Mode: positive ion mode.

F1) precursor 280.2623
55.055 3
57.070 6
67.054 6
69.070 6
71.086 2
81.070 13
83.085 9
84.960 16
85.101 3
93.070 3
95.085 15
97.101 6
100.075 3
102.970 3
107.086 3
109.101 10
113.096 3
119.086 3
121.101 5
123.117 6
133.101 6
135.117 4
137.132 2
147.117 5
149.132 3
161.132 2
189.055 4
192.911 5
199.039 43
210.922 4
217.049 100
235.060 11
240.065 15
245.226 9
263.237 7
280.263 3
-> Ion formula C18H34NO+; adduct and structure open. Another ion of the same compound would help confirm this. Much of the strong signal is not assigned to this ion. tR 398 s.

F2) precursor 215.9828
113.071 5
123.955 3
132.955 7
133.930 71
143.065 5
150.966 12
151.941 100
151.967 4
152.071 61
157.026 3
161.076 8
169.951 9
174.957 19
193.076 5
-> Reads as inorganic or metal-containing ion. Estimated probability 0.80. tR 400 s.

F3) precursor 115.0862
56.050 3 C3H6N+
58.065 22 C3H8N+
87.092 14 C4H11N2+
115.087 100 C5H11N2O+ (precursor)
-> C5H11N2O+; most likely C5H10N2O as [M+H]+. No structure assigned. Estimated probability 0.90. tR 401 s.
Possible structures for C5H10N2O [M+H]+ (probability): 1,3-Dimethyl-2-imidazolidinone, CN1CCN(C)C1=O, p=34%; 1-methylpiperazin-2-one, CN1CCNCC1=O, p=7%; none of these, p=59%

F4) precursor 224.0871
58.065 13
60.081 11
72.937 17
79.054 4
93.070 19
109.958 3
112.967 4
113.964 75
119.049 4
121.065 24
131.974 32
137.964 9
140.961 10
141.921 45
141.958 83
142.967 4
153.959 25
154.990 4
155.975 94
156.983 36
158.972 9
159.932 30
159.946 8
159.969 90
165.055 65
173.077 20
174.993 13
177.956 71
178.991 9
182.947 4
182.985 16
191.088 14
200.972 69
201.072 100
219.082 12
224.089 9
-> Small ions: 93.070 C7H9+, 58.065 C3H8N+. No formula scored well. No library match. tR 403 s.

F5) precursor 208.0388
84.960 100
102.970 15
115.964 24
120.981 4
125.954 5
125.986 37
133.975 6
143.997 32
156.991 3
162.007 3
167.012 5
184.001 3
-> Probably not a sample metabolite as such: calcium adduct ion, CaC7H10N3O2+. Estimated probability 0.80. tR 403 s.

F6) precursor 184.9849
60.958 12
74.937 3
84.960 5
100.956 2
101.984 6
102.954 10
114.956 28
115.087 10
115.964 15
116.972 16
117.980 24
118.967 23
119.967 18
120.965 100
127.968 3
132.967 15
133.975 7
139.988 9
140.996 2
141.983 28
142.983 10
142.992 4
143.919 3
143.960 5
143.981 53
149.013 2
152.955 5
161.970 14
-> Reads as inorganic or metal-containing ion. Estimated probability 0.80. tR 405 s.

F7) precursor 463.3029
99.044 2
109.065 3
145.101 3
147.117 3
159.117 4 C12H15+
191.106 4 C12H15O2+
253.195 49 C19H25+
255.210 15 C19H27+
271.205 100 C19H27O+
273.221 17 C19H29O+
289.216 31 C19H29O2+
-> C27H43O6+; most likely C27H42O6 as [M+H]+. No structure assigned. Estimated probability 0.85. tR 406 s.

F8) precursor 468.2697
54.034 6 C3H4N+
57.070 6 C4H9+
69.070 6 C5H9+
71.086 5 C5H11+
83.086 5 C6H11+
88.039 40 C3H6NO2+
95.086 2
97.101 8 C7H13+
98.984 7 H4O4P+
104.107 8 C5H14NO+
155.010 45 C3H8O5P+
167.980 5
250.253 45 C17H32N+
252.268 6 C17H34N+
296.258 100 C18H34NO2+
296.292 3
314.268 10 C18H36NO3+
385.179 3
-> A weak lead: LPS O-15:1, C21H42NO8P, [M+H]+. Estimated probability 0.91. tR 406 s.

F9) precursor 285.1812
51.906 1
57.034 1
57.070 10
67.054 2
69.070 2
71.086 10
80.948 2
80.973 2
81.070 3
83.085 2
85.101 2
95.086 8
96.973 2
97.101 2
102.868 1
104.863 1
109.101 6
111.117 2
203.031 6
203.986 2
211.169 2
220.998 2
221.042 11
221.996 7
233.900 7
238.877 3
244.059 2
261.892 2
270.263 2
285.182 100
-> Ion formula C17H26NaO2+; adduct and structure open. Another ion of the same compound would help confirm this. tR 407 s.

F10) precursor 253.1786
56.965 3
57.070 16 C4H9+
69.034 15 C4H5O+
81.070 4 C6H9+
83.888 2
97.028 2
104.107 9
113.071 17
123.044 4
136.062 3
138.101 2
141.055 55 C7H9O3+
171.021 10
171.044 10
179.107 17 C11H15O2+
187.016 3
189.016 4
189.032 2
189.055 36
197.117 100 C11H17O3+
207.066 4
212.032 7
212.070 2
212.976 4
230.987 4
-> C15H25O3+; most likely C15H24O3 as [M+H]+. No structure assigned. Estimated probability 0.83. tR 407 s.

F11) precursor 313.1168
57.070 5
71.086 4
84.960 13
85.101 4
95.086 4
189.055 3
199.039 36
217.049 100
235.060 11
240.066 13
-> Formula candidates: C17H17N2O4+ (83% of fragment height); C9H21N4O6S+ (78% of fragment height). If right, neutral C17H16N2O4, [M+H]+. If C17H17N2O4+: main product ions: 240.066 C14H10NO3+, 217.049 C12H9O4+, 199.039 C12H7O3+, 71.086 C5H11+, 57.070 C4H9+. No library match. tR 408 s.

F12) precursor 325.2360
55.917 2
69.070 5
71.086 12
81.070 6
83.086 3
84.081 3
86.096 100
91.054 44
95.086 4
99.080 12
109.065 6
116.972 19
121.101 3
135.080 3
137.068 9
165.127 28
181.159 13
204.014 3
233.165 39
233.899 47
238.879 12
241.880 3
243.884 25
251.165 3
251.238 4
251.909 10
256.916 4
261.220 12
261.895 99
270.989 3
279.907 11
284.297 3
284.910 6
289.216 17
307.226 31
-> Mass differences fit H2O to 307.226, 2 H2O to 289.216, CH2O2 + H2O to 261.220. Small ions: 165.127 C11H17O+, 109.065 C7H9O+, 99.080 C6H11O+, 91.054 C7H7+, 86.096 C5H12N+, 81.070 C6H9+, 71.086 C5H11+. Possible markers: 91.054 (benzyl or tropylium), 86.096 (leucine or isoleucine immonium). No formula scored well. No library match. tR 410 s.

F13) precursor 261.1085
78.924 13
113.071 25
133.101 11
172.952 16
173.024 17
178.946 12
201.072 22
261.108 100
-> Tentative composition C13H18NaO4+. Another ion of the same compound would help confirm this. tR 412 s.

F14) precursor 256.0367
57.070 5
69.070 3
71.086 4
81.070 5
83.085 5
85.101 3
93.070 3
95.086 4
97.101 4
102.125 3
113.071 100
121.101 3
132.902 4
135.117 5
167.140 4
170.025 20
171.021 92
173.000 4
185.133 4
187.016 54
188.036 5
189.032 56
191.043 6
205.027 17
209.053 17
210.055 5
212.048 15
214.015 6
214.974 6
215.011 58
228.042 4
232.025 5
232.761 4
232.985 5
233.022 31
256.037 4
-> Mass differences fit CO2 to 212.048. Small ions: 113.071 C5H9N2O+, 81.070 C6H9+. No formula scored well. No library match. tR 413 s.

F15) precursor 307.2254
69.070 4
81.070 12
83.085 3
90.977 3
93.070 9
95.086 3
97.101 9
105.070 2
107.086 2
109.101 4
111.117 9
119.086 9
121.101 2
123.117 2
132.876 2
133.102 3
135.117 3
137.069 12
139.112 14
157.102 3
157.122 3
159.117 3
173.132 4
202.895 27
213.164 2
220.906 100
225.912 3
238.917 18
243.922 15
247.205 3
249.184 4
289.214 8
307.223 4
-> Ion formula C19H31O3+; adduct and structure open. Much of the strong signal is not assigned to this ion. tR 413 s.

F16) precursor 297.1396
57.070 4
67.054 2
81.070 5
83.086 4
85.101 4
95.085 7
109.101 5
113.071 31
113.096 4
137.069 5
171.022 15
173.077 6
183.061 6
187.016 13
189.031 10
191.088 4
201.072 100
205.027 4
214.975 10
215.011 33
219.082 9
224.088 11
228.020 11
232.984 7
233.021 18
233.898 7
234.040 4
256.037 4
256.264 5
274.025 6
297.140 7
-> Reads as metal adduct ion. Estimated probability 0.58. tR 413 s.

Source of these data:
Sample origin: Ceratotherium simum
Instrument: Q Exactive
Study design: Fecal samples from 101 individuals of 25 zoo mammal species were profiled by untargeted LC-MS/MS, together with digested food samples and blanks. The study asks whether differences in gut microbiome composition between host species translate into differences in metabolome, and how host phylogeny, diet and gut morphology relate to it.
Method: LC-MS/MS, Q Exactive, DDA
Material: feces
Extract: 50% methanol
Dataset: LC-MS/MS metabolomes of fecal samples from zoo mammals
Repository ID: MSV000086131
